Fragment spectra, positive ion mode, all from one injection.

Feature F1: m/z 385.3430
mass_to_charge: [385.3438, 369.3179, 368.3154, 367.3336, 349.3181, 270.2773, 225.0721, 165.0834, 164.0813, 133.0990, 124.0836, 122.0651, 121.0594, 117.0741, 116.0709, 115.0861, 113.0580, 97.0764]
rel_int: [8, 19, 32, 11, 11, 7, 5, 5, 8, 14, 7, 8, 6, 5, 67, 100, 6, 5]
Likely formula C22H44N2O3 ([M+H]+, ion C22H45N2O3+). Class: Carboxylic acids and derivatives. This scan alone may not settle the call. Eluted at 6.7 min.
Possible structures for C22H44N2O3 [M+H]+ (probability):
  2-amino-6-(hexadecanoylamino)hexanoic acid, CCCCCCCCCCCCCCCC(=O)NCCCCC(N)C(=O)O (0.16)
  Lys-C16:0, CCCCCCCCCCCCCCCC(=O)NC(CCCCN)C(=O)O (0.11)
  something else (0.73)
Peak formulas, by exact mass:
  m/z 97.0764 C5H9N2+
  m/z 115.0861 C5H11N2O+
  m/z 116.0709 C5H10NO2+
  m/z 368.3154 C22H42NO3+ loss of NH3
  m/z 385.3438 precursor

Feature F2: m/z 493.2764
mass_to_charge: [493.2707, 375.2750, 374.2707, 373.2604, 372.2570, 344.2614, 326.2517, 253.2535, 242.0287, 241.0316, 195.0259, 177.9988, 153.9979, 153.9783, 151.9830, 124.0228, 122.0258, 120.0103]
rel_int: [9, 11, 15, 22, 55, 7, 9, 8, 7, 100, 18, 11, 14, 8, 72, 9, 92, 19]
Composition C23H45N2O5S2+; not identified further. Class: Carboxylic acids and derivatives. Eluted at 7.1 min.
Peak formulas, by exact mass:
  m/z 120.0103 C3H6NO2S+
  m/z 122.0258 C3H8NO2S+
  m/z 124.0228 C2H6NO5+
  m/z 151.9830 C3H6NO2S2+
  m/z 153.9783 C6H4NS2+
  m/z 153.9979 C3H8NO2S2+
  m/z 177.9988 C5H8NO2S2+
  m/z 326.2517 C19H36NOS+
  m/z 344.2614 C19H38NO2S+
  m/z 372.2570 C20H38NO3S+
  m/z 374.2707 C20H40NO3S+
  m/z 375.2750 C21H43OS2+
  m/z 493.2707 precursor

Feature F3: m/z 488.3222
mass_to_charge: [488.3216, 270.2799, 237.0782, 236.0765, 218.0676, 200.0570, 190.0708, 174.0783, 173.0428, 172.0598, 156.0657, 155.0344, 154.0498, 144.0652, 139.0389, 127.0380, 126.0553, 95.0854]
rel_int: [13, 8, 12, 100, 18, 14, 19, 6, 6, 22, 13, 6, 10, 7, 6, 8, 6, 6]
By mass alone: 156.0657 C7H10NO3+, 154.0498 C7H8NO3+, 144.0652 C6H10NO3+, 139.0389 C7H7O3+, 126.0553 C6H8NO2+, 95.0854 C7H11+. Eluted at 7.7 min.

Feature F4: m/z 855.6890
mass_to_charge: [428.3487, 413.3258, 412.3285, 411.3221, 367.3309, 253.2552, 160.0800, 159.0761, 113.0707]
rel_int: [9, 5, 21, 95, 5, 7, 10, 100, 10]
Likely formula C23H45N3O4 ([2M+H]+, ion C46H91N6O8+). This ion alone may not settle the call. Eluted at 7.7 min.
Peak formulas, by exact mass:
  m/z 113.0707 C5H9N2O+
  m/z 159.0761 C6H11N2O3+
  m/z 367.3309 C22H43N2O2+

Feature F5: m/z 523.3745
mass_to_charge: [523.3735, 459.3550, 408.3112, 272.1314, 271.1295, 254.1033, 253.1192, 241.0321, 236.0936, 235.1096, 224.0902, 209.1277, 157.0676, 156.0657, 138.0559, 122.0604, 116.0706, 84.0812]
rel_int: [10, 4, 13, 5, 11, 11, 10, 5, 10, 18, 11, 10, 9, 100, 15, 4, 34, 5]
By mass alone: 156.0657 C7H10NO3+, 116.0706 C5H10NO2+. Eluted at 7.7 min.

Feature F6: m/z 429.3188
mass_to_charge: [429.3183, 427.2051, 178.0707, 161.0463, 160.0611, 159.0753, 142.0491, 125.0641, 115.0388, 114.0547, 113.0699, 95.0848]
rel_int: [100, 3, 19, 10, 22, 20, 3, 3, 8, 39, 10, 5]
By mass alone: 142.0491 C6H8NO3+, 115.0388 C5H7O3+, 114.0547 C5H8NO2+, 95.0848 C7H11+. Eluted at 7.8 min.

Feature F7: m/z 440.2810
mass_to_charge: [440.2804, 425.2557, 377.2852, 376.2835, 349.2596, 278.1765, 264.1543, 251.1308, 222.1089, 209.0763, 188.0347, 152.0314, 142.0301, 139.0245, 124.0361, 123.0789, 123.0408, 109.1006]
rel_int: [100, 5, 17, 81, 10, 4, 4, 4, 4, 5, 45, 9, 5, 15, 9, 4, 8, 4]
Likely formula C22H43NO4S ([M+Na]+, ion C22H43NNaO4S+). Eluted at 7.9 min.

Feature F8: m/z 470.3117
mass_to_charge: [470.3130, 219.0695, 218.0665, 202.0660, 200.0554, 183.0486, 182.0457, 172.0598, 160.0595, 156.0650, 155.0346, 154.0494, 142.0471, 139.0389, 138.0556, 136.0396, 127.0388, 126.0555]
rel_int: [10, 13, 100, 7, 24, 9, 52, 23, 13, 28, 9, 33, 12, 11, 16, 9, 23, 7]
Tentative composition C25H44NO7+. Eluted at 7.9 min.

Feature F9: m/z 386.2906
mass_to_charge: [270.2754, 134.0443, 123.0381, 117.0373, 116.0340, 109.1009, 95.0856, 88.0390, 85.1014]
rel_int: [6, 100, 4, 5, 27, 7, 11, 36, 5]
Tentatively 2-(hexadecanoylamino)-4-methoxy-4-oxobutanoic acid, CCCCCCCCCCCCCCCC(=O)NC(CC(=O)OC)C(=O)O or a related isomer (C21H39NO5, [M+H]+). Class: Carboxylic acids and derivatives. Eluted at 8.0 min.
Peak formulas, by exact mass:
  m/z 85.1014 C6H13+
  m/z 88.0390 C3H6NO2+
  m/z 95.0856 C7H11+
  m/z 109.1009 C8H13+
  m/z 116.0340 C4H6NO3+
  m/z 134.0443 C4H8NO4+

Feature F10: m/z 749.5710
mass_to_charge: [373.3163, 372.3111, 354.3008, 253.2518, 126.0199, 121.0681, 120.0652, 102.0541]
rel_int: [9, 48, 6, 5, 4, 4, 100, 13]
By mass alone: 120.0652 C4H10NO3+, 102.0541 C4H8NO2+. Eluted at 8.2 min.

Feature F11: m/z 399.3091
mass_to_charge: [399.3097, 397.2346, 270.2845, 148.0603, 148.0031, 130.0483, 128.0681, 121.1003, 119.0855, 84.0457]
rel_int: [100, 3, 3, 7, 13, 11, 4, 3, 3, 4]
By mass alone: 148.0603 C5H10NO4+, 121.1003 C9H13+, 119.0855 C9H11+. Eluted at 8.3 min.

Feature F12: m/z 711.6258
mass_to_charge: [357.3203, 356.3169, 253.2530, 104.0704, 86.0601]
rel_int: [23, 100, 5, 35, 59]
Tentative composition C42H83N2O6+. Class: Carboxylic acids and derivatives. Eluted at 8.4 min.
Peak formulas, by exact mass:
  m/z 86.0601 C4H8NO+
  m/z 104.0704 C4H10NO2+
  m/z 253.2530 C17H33O+
  m/z 356.3169 C24H40N2+•

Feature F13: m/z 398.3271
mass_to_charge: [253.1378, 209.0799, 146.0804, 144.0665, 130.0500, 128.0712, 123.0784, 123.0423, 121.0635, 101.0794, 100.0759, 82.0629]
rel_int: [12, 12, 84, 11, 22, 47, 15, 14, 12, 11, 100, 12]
Composition C23H44NO4+; not identified further. Class: Carboxylic acids and derivatives. This scan alone may not settle the call. Eluted at 8.6 min.
Peak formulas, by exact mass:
  m/z 100.0759 C5H10NO+
  m/z 128.0712 C6H10NO2+
  m/z 130.0500 C5H8NO3+
  m/z 146.0804 C6H12NO3+

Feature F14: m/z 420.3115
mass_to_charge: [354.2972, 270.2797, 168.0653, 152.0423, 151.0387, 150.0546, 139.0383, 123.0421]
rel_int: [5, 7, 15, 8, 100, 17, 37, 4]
Ranked ion formulas (unconfirmed): C25H42NO4+ (score 0.62, explains 53%). The first would be C25H41NO4 as [M+H]+. If C25H42NO4+: fragments: 168.0653 C8H10NO3+, 151.0387 C8H7O3+, 150.0546 C8H8NO2+, 139.0383 C7H7O3+. Eluted at 8.7 min.

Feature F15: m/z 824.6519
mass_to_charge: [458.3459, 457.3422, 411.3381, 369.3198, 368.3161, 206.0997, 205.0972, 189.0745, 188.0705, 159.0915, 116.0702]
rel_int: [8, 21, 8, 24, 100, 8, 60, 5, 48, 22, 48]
Tentatively Phe-C16:0, CCCCCCCCCCCCCCCC(=O)NC(Cc1ccccc1)C(=O)O or a related isomer (C25H41NO3, [2M+NH4]+). This ion alone may not settle the call. Eluted at 8.8 min.
Peak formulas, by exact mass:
  m/z 116.0702 C5H10NO2+
  m/z 159.0915 C10H11N2+
  m/z 188.0705 C11H10NO2+
  m/z 205.0972 C11H13N2O2+
  m/z 368.3161 C22H42NO3+
  m/z 457.3422 C28H45N2O3+

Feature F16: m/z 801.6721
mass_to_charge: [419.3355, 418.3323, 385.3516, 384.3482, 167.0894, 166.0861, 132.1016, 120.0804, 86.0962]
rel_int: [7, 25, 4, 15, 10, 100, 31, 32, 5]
By mass alone: 166.0861 C9H12NO2+, 132.1016 C6H14NO2+, 120.0804 C8H10N+, 86.0962 C5H12N+. Commonly read as 120.0804 (phenylalanine immonium), though other structures fit. Eluted at 9.0 min.

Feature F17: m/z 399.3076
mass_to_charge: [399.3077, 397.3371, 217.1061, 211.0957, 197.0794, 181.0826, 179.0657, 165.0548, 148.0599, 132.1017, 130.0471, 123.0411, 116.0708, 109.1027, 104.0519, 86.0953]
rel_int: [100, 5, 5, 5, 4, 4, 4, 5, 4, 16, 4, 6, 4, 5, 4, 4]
By mass alone: 132.1017 C6H14NO2+, 116.0708 C5H10NO2+. Eluted at 9.3 min.

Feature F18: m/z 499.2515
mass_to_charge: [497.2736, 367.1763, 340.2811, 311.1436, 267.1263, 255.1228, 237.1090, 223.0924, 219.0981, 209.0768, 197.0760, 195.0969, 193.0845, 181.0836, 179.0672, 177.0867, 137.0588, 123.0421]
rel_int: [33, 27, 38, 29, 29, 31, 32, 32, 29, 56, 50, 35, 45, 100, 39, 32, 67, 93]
Unknown. Eluted at 9.3 min.

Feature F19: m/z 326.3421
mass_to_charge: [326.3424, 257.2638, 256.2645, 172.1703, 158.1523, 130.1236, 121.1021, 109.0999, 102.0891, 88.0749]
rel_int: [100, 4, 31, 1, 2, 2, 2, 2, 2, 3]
Composition C21H44NO+; not identified further. This scan alone may not settle the call. Eluted at 9.5 min.

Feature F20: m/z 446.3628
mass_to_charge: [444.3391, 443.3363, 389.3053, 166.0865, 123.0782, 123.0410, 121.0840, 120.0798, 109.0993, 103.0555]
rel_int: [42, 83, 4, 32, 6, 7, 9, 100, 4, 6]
Tentatively 2-(nonadecanoylamino)-3-phenylpropanoic acid, CCCCCCCCCCCCCCCCCCC(=O)NC(Cc1ccccc1)C(=O)O or a related isomer (C28H47NO3, [M+H]+). This structure is predicted, not taken from a compound database. Class: Carboxylic acids and derivatives. Eluted at 9.5 min.
Possible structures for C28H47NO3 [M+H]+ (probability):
  2-(nonadecanoylamino)-3-phenylpropanoic acid, CCCCCCCCCCCCCCCCCCC(=O)NC(Cc1ccccc1)C(=O)O (in silico) (0.68)
  something else (0.32)
Peak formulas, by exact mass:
  m/z 120.0798 C8H10N+
  m/z 166.0865 C9H12NO2+
  m/z 389.3053 C25H41O3+ loss of C3H7N

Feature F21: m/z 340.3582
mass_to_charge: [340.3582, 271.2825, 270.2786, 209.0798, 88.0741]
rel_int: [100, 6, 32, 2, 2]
Tentative composition C22H46NO+. This scan alone may not settle the call. Eluted at 9.7 min.
Peak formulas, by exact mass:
  m/z 270.2786 C17H36NO+ loss of C5H10
  m/z 340.3582 precursor

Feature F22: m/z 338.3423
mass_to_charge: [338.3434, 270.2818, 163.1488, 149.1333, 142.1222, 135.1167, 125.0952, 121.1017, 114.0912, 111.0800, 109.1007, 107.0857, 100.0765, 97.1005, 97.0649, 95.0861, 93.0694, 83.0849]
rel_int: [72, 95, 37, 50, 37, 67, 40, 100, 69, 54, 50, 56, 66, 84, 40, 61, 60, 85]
By mass alone: 142.1222 C8H16NO+, 135.1167 C10H15+, 114.0912 C6H12NO+, 111.0800 C7H11O+, 109.1007 C8H13+, 107.0857 C8H11+, 97.1005 C7H13+, 97.0649 C6H9O+, 93.0694 C7H9+, 83.0849 C6H11+. Eluted at 9.9 min.

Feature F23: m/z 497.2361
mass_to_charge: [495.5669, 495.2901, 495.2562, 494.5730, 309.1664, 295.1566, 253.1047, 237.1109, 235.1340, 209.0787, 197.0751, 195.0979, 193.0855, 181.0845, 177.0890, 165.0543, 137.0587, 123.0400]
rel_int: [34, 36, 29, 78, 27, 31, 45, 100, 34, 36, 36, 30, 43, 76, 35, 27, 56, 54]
No annotation. Eluted at 9.9 min.

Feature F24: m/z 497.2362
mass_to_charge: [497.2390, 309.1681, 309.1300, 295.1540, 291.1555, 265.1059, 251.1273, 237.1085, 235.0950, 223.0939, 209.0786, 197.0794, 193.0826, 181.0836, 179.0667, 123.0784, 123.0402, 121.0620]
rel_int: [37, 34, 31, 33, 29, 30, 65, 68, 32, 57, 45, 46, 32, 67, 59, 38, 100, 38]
Likely formula C23H38O10 ([M+Na]+, ion C23H38NaO10+). This scan alone may not settle the call. Eluted at 10.0 min.
Peak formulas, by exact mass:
  m/z 121.0620 C6H10NaO+
  m/z 123.0784 C6H12NaO+
  m/z 179.0667 C8H12NaO3+
  m/z 181.0836 C8H14NaO3+
  m/z 193.0826 C9H14NaO3+
  m/z 197.0794 C10H13O4+
  m/z 209.0786 C9H14NaO4+
  m/z 223.0939 C10H16NaO4+
  m/z 235.0950 C13H15O4+
  m/z 237.1085 C11H18NaO4+
  m/z 251.1273 C14H19O4+
  m/z 265.1059 C14H17O5+
  m/z 291.1555 C15H24NaO4+
  m/z 295.1540 C16H23O5+
  m/z 309.1300 C14H22NaO6+
  m/z 309.1681 C17H25O5+
  m/z 497.2390 precursor

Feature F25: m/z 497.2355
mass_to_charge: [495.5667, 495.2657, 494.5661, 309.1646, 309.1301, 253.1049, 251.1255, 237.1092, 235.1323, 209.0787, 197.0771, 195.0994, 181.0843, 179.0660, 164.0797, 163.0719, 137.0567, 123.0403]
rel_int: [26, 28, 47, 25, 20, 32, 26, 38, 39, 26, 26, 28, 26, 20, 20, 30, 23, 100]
Tentative composition C23H38NaO10+. This scan alone may not settle the call. Eluted at 10.1 min.

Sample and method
Instrument: maXis
Study design: Crude synthetic mixtures of N-acyl amides, made with fatty acids of different chain lengths and unsaturation, were analysed by LC-MS/MS. The spectra serve as reference standards for reverse metabolomics searches of public datasets. There is no biological comparison.
Material: synthetic N-acyl amide mixture from C17:0 fatty acid
Run type: standard
Method: LC-MS/MS positive mode, maXis Q-ToF
Title: Synthetic mixtures of acyl amides
